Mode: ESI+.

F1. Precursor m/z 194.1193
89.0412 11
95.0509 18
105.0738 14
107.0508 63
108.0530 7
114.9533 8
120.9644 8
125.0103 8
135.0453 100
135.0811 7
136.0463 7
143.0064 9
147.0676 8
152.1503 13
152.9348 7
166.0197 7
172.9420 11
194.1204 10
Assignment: Neutral losses: C3H9N to 135.0453. Fragments with one fitting formula: 135.0811 C9H11O+. It comes off at 5.6 min.

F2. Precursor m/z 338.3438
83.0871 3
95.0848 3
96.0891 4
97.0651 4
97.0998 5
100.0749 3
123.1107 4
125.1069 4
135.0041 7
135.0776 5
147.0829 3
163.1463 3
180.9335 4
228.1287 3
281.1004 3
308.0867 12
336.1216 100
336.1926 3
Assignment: Ion formula probably C22H44NO+. This scan alone may not settle the call. Some main peaks are unassigned, so the spectrum may be mixed. It comes off at 5.6 min.

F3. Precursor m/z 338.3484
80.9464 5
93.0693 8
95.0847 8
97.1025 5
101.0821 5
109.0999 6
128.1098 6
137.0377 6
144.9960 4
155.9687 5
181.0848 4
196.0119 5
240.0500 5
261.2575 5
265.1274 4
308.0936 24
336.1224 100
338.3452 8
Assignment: Fragments with one fitting formula: 95.0847 C7H11+, 93.0693 C7H9+. It comes off at 5.7 min.

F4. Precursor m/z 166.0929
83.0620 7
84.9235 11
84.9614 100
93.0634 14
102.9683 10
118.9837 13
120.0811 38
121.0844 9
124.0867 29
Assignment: No annotation. It comes off at 5.7 min.

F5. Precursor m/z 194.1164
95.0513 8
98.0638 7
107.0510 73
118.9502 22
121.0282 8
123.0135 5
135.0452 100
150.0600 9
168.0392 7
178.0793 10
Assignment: The ion is C11H16NO2+. This scan alone may not settle the call. It comes off at 6.1 min.

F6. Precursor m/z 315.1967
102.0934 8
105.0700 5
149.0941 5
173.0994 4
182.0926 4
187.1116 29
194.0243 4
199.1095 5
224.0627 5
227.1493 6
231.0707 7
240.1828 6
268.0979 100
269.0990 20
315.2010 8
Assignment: The ion is C20H27O3+. This scan alone may not settle the call. Some main peaks are unassigned, so the spectrum may be mixed. It comes off at 6.2 min.

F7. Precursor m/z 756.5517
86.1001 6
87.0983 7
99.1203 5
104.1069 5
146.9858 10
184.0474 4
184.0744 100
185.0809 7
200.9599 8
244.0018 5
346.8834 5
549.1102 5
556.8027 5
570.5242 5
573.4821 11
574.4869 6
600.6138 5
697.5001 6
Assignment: The ion is C42H79NO8P+. It comes off at 6.4 min.

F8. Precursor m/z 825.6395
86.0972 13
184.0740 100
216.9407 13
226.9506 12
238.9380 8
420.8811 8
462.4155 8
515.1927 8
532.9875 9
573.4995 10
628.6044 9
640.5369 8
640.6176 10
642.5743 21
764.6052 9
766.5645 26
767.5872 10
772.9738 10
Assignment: Neutral losses: C3H9N to 766.5645. Fragments with one fitting formula: 86.0972 C5H12N+. It comes off at 6.4 min.

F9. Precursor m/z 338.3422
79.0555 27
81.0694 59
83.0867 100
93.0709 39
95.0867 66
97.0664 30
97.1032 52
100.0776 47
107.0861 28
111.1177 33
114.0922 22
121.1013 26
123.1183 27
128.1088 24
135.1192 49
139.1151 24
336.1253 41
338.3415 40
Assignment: The ion is C22H44NO+. This scan alone may not settle the call. It comes off at 6.4 min.

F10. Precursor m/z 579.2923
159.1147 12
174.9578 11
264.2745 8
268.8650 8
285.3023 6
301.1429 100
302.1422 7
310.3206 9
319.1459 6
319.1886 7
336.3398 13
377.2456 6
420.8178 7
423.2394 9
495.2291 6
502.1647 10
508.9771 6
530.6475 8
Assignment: Ion formula probably C32H44NaO8+. Estimated probability 0.74. It comes off at 6.5 min.
Fragment ions: 301.1429 = C18H21O4+ | 423.2394 = C23H35O7+

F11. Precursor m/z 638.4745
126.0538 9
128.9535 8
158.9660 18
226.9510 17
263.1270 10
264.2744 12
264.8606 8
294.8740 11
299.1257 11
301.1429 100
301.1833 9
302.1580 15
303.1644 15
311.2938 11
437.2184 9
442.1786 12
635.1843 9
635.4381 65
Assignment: Ion formula probably C33H69NO8P+. It comes off at 6.6 min.

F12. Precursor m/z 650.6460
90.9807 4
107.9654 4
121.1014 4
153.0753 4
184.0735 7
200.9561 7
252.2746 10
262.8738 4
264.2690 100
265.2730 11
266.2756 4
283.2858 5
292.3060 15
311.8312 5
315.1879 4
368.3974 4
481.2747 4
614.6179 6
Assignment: C42H84NO3+; most likely C42H83NO3 as [M+H]+. No structure assigned. Estimated probability 0.93. It comes off at 6.6 min.
Fragment ions: 121.1014 = C9H13+ | 264.2690 = C18H34N+

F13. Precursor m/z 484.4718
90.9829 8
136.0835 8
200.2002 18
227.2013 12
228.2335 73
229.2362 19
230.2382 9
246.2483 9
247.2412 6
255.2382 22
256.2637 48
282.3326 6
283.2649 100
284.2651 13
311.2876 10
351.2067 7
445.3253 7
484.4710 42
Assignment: The ion is C30H62NO3+. This scan alone may not settle the call. It comes off at 6.7 min.

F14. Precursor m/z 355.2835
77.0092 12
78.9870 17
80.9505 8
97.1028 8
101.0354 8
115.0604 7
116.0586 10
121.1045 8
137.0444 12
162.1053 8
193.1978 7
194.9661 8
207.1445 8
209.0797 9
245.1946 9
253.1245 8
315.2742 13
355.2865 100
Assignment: Ion formula probably C21H39O4+. This scan alone may not settle the call. It comes off at 6.7 min.

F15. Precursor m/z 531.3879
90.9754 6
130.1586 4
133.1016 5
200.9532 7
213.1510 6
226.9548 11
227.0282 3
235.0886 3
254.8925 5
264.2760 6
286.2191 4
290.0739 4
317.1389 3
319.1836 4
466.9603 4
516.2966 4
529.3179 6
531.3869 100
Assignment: Fragments with one fitting formula: 133.1016 C10H13+, 130.1586 C8H20N+. It comes off at 6.7 min.

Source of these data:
Instrument: maXis
Run type: pooled QC
Method: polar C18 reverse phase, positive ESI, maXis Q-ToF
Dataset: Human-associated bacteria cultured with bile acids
